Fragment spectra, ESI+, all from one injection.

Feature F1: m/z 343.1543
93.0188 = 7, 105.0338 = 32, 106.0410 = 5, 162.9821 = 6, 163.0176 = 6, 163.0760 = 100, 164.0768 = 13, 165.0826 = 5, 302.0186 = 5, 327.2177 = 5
[M+H]+ of C20H22O5; best candidate, uncertain: Di(propylene glycol) dibenzoate, CC(COCC(C)OC(=O)c1ccccc1)OC(=O)c1ccccc1. Confidence 0.59. Retention time: 6.1 min.
Assigned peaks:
163.0760: C10H11O2+
105.0338: C7H5O+
93.0188: C2H5O4+
Structure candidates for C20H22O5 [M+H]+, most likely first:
Di(propylene glycol) dibenzoate, CC(COCC(C)OC(=O)c1ccccc1)OC(=O)c1ccccc1 59%
2-(2-benzoyloxypropoxy)propyl benzoate, CC(COC(=O)c1ccccc1)OCC(C)OC(=O)c1ccccc1 11%
3-(3-benzoyloxypropoxy)propyl benzoate, O=C(OCCCOCCCOC(=O)c1ccccc1)c1ccccc1 10%
2-(1-benzoyloxypropan-2-yloxy)propyl benzoate, CC(COC(=O)c1ccccc1)OC(C)COC(=O)c1ccccc1 9%
something else 11%

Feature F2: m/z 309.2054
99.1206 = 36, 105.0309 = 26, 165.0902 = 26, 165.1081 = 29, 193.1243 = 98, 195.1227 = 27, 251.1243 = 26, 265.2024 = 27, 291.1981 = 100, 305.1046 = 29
Best ion formula, uncertain: C18H29O4+. This scan alone may not settle the call. Much of the strong signal is not assigned to this ion. Retention time: 6.0 min.

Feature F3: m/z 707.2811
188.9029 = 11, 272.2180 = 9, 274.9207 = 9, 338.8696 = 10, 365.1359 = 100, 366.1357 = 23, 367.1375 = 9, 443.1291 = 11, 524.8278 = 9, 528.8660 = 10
[2M+Na]+ of C20H22O5; best candidate, uncertain: Di(propylene glycol) dibenzoate, CC(COCC(C)OC(=O)c1ccccc1)OC(=O)c1ccccc1. This ion alone may not settle the call. Confidence 0.57. Retention time: 6.2 min.

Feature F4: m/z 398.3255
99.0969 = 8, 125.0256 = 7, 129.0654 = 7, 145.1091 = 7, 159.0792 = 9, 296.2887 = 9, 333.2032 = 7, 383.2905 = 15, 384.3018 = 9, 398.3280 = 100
Best ion formula, uncertain: C23H44NO4+. This scan alone may not settle the call. Retention time: 5.9 min.

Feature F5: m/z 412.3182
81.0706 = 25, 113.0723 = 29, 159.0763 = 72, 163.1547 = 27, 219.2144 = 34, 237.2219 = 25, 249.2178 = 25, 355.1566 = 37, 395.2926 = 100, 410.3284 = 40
Best ion formula, uncertain: C22H42N3O4+. This scan alone may not settle the call. Retention time: 6.0 min.

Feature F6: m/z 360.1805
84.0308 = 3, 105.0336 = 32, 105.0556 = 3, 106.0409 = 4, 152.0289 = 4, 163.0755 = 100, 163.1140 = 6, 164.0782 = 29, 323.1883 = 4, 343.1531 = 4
Composition C20H26NO5+; not identified further. This scan alone may not settle the call. Confidence 0.92. Retention time: 6.1 min.
Assigned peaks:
163.0755: C10H11O2+
105.0336: C7H5O+

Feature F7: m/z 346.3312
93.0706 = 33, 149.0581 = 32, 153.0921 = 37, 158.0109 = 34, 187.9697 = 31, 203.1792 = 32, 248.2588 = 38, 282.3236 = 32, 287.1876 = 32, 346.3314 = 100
Composition C20H44NO3+; not identified further. This scan alone may not settle the call. Much of the strong signal is not assigned to this ion. Retention time: 6.0 min.

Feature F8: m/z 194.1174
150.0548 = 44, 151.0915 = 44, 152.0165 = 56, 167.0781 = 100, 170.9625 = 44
Best ion formula, uncertain: C11H16NO2+. Much of the strong signal is not assigned to this ion. Retention time: 6.1 min.

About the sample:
Species: Homo sapiens
Acquired on: maXis
Method: C18 positive ESI, maXis Q-TOF
Clinical group: healthy
Material: skin swab, Armpit
Treatment: personal products resumed
Time: week 9
Data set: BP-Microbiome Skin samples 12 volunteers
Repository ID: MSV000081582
